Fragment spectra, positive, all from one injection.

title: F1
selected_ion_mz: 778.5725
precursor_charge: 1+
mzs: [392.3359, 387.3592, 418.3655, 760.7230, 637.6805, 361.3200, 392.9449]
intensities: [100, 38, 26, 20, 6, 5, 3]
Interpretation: The ion is C45H81NO7P+. This scan alone may not settle the call. Eluted at 22.0 min.

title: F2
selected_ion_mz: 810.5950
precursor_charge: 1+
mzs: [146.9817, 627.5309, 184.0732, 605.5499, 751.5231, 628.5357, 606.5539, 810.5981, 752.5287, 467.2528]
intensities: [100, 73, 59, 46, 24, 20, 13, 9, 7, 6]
assignment: ["C2H5NaO4P+", "C39H72NaO4+", null, "C39H73O4+", "C41H77NaO8P+", null, null, "C44H86NNaO8P+ precursor", null, "C23H41NaO6P+"]
Interpretation: The ion is C44H86NNaO8P+. This scan alone may not settle the call. (p = 0.92). Eluted at 22.0 min.

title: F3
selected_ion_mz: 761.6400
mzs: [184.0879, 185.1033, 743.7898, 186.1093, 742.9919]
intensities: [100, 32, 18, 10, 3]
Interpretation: Best ion formula, uncertain: C43H88N2O6P+. What was isolated is the M+2 isotope of that ion. (p = 0.53). Eluted at 22.1 min.

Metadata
Mass spectrometer: LTQ Velos ETD
Study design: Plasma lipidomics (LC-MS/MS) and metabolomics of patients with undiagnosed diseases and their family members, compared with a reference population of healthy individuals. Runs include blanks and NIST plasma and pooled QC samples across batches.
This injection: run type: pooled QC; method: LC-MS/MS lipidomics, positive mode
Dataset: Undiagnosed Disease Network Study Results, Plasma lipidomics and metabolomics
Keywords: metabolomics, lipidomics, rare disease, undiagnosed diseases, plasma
